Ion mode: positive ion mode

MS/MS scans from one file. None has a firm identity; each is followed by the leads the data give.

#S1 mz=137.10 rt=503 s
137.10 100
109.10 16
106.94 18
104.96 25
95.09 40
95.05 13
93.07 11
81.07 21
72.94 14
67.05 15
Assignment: Tentative composition C9H13O+. May be an in-source fragment.

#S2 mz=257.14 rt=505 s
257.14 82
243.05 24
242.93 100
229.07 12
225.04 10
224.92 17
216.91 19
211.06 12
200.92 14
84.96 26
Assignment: Reads as inorganic or metal-containing ion.

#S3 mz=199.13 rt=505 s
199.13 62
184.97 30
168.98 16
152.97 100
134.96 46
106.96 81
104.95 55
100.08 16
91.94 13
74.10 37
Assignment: Reads as inorganic or metal-containing ion.

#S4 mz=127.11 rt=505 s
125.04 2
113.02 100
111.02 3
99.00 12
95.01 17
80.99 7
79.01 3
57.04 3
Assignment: Tentative composition C8H15O+.

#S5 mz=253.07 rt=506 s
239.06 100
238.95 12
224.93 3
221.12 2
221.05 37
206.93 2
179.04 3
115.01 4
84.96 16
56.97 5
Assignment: Likely calcium adduct ion: CaC11H17O4+.

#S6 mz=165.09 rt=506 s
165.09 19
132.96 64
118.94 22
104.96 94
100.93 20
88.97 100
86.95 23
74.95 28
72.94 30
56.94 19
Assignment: Reads as inorganic or metal-containing ion.

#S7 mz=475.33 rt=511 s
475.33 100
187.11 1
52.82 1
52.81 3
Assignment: The ion is C24H44N4NaO4+. Another ion of the same compound would help confirm this.

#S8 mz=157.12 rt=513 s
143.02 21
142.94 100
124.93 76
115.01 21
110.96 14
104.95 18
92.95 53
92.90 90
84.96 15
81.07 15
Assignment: Likely formula C9H16O2 ([M+H]+, ion C9H17O2+).

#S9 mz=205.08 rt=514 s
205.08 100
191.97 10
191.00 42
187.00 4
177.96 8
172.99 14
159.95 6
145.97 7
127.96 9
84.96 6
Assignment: The ion is C10H14NaO3+. Another ion of the same compound would help confirm this.

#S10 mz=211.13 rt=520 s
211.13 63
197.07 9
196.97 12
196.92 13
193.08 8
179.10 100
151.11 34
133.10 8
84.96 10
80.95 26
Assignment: Tentative composition C10H20NaO3+.

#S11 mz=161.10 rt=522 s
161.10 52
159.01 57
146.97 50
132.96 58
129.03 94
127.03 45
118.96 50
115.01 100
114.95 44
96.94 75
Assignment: Tentative composition C11H13O+. The call may need more than this one scan.

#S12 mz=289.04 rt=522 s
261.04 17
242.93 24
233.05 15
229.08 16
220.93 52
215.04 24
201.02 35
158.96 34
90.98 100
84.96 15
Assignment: Reads as inorganic or metal-containing ion.

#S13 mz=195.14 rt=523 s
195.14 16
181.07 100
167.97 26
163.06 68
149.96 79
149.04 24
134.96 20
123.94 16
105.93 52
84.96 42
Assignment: Reads as inorganic or metal-containing ion.

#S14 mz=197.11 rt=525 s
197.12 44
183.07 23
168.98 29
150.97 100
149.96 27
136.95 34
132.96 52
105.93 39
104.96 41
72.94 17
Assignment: Reads as inorganic or metal-containing ion.

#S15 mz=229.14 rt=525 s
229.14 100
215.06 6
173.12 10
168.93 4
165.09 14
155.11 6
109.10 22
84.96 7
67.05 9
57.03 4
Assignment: Tentative composition C12H21O4+.

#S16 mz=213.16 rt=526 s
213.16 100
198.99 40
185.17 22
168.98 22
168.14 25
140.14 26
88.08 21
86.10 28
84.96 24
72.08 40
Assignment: Tentative composition C11H21N2O2+.

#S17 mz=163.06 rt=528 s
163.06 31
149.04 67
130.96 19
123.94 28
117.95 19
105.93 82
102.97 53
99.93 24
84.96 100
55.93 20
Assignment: Reads as inorganic or metal-containing ion.

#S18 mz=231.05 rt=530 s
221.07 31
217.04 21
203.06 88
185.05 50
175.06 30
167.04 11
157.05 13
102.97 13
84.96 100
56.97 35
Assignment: Likely calcium adduct ion: CaC9H14NO2Na+.

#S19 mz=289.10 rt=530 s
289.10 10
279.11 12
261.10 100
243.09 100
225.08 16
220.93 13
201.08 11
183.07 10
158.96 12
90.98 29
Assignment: Tentative composition C18H13N2O2+.

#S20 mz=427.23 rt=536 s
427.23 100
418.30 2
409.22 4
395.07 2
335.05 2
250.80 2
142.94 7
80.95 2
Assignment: The ion is C20H36NaO8+. Another ion of the same compound would help confirm this.

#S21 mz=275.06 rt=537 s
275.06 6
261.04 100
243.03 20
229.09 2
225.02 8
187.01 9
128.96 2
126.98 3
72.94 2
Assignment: Likely iron adduct ion: FeC10H19O5+.

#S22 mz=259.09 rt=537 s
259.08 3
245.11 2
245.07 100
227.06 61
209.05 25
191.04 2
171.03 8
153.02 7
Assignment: Reads as metal adduct ion.

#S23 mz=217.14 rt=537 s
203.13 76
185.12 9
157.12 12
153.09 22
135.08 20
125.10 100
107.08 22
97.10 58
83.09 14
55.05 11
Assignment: Likely Dimethyl azelate, COC(=O)CCCCCCCC(=O)OC (C11H20O4, [M+H]+). Class: Fatty Acyls.
Candidates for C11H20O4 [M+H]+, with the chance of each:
- Dimethyl azelate, COC(=O)CCCCCCCC(=O)OC 71%
- 10-Methoxy-10-oxodecanoic acid, COC(=O)CCCCCCCCC(=O)O 4%
- not listed 25%
